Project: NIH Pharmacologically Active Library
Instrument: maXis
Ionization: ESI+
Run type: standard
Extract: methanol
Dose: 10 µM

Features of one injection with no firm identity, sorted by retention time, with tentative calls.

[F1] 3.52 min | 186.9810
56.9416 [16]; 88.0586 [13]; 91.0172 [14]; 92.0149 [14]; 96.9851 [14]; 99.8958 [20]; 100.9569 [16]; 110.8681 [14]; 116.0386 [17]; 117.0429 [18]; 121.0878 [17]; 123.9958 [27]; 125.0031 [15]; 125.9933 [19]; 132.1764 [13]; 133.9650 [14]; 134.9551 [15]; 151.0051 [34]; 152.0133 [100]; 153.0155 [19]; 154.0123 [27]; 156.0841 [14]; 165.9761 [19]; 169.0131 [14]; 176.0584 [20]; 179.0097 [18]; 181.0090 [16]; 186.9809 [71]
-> Tentative composition C7H5Cl2N2+. Much of the strong signal is not assigned to this ion.

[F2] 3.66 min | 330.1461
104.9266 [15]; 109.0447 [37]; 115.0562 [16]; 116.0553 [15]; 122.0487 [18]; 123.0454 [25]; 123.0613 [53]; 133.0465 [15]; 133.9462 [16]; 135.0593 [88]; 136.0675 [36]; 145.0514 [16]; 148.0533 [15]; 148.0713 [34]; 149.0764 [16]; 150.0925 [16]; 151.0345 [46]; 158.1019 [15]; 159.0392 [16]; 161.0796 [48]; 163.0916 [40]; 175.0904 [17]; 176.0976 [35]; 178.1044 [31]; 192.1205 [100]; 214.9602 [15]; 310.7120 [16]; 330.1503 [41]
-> Tentative composition C19H21FNO3+.

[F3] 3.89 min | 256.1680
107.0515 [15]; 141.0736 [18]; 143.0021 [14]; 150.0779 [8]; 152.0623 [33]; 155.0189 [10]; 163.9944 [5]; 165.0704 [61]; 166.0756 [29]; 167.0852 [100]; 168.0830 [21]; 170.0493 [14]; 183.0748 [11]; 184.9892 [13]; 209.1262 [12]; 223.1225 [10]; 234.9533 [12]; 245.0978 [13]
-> Tentative composition C17H22NO+. This scan alone may not settle the call. Much of the strong signal is not assigned to this ion.

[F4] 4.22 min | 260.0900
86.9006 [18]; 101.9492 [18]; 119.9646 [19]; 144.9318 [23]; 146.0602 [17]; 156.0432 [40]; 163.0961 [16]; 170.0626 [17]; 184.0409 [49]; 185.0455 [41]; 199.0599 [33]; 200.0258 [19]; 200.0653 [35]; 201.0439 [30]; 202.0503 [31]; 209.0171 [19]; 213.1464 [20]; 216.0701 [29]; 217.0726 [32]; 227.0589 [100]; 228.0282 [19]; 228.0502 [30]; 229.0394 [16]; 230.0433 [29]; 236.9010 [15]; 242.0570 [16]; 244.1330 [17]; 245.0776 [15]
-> [M+H]+ of C14H13NO4; best candidate, uncertain: Skimmianine, COc1ccc2c(OC)c3ccoc3nc2c1OC.

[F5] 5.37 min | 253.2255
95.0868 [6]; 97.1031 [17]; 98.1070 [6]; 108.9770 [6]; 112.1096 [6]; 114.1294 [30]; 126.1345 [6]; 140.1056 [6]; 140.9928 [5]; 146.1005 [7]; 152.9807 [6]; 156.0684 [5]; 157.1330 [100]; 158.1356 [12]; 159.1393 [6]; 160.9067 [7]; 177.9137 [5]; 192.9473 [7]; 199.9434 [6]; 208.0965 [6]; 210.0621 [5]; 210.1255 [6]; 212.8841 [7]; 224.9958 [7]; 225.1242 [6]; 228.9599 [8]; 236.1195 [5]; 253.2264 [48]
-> Tentative composition C15H29N2O+.
Chance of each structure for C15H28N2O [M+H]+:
- 1,3-bis(cyclohexylmethyl)urea, O=C(NCC1CCCCC1)NCC1CCCCC1, p=33%
- none of these, p=67%
Peak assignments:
- 95.0868 = C7H11+
- 140.1056 = C8H14NO+
- 157.1330 = C8H17N2O+
- 253.2264 = precursor

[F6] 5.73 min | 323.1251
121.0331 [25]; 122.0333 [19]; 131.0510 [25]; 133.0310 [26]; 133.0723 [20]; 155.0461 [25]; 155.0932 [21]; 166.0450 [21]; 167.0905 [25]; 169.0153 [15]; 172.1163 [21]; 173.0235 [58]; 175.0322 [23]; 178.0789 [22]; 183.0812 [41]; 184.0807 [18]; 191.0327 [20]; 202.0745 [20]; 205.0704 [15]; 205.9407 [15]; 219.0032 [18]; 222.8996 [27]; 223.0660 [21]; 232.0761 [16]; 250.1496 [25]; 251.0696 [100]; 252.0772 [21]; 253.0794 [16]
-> [M+H]+ of C20H18O4; best candidate, uncertain: Pyranocoumarin, COC1(C)CC(c2ccccc2)c2c(c3ccccc3oc2=O)O1. Much of the strong signal is not assigned to this ion.
